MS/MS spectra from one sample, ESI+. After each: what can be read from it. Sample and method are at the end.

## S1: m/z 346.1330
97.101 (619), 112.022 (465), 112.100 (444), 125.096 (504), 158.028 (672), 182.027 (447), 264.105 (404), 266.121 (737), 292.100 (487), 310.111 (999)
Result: By mass alone: 125.096 C8H13O+, 97.101 C7H13+. Ranked ion formulas (unconfirmed): C15H24NO6S+ (95% of fragment height). The first would be C15H23NO6S as [M+H]+. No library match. Eluted at 15.6 min.

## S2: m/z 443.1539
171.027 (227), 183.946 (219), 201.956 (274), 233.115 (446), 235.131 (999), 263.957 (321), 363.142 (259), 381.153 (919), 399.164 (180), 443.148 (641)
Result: Mass differences fit CO2 to 399.164. Formula: undetermined. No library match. Eluted at 15.6 min.

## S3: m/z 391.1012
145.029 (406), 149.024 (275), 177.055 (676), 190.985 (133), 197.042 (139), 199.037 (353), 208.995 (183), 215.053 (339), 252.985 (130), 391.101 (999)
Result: [M+Na]+ of C17H20O9; best candidate, uncertain: 3-O-Feruloylquinic acid, COc1cc(C=CC(=O)OC2CC(O)(C(=O)O)CC(O)C2O)ccc1O. Class: Organooxygen compounds. Eluted at 15.6 min.
Structure candidates for C17H20O9 [M+Na]+, most likely first: 3-O-Feruloylquinic acid, COc1cc(C=CC(=O)OC2CC(O)(C(=O)O)CC(O)C2O)ccc1O 67% | 4-Feruloylquinic acid, COc1cc(C=CC(=O)OC2C(O)CC(O)(C(=O)O)CC2O)ccc1O 9% | other 24%

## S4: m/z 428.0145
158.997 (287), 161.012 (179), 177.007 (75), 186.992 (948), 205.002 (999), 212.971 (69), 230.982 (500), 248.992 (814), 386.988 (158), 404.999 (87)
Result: Ranked ion formulas (unconfirmed): C12H16NO12P2+ (96% of fragment height). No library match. Eluted at 15.6 min.

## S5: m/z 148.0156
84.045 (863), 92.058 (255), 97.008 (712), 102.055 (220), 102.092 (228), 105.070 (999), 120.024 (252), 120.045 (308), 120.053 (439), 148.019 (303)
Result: By mass alone: 84.045 C4H6NO+. Commonly read as 84.045 (glutamate or glutamine fragment), though other structures fit. Formula: undetermined. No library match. Eluted at 15.7 min.

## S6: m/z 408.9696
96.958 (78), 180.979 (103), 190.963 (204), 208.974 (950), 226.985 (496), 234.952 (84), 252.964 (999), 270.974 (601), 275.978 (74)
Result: Likely inorganic or metal-containing ion. Eluted at 15.7 min.

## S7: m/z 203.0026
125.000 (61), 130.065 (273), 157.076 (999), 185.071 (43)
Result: Formula: undetermined. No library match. Eluted at 15.7 min.

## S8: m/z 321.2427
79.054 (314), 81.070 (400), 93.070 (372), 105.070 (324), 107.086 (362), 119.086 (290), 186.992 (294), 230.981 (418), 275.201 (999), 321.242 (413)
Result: Mass differences fit C2H6O to 275.201. Tentatively the lipid FA 18:4;O ethyl ester (C20H32O3, [M+H]+). Eluted at 15.8 min.

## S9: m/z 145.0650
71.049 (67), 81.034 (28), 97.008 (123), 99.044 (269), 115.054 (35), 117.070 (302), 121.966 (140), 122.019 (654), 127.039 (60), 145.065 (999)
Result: Mass differences fit CO to 117.070. Ion formula probably C10H9O+. Eluted at 15.8 min.

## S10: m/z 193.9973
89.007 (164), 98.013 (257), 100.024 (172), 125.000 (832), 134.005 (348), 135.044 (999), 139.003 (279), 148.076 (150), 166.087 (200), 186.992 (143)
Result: Formula: undetermined. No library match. Eluted at 15.9 min.

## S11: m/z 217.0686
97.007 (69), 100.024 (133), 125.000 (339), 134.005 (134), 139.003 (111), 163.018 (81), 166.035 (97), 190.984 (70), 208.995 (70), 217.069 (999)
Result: Formula: undetermined. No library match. Eluted at 16.0 min.

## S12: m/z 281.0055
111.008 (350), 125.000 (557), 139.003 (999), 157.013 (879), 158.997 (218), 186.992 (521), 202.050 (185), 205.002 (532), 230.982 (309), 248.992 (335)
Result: By mass alone: 157.013 C6H5O5+, 111.008 C5H3O3+. Formula: undetermined. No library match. Eluted at 16.0 min.

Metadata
Source given for the study: Solanum lycopersicum
Acquired on: Q Exactive
This injection: extract: methanol-water (1:1); method: Scherzo column, positive ESI, Q Exactive; material: soil
Project: Tomato Endophyte Positive Mode
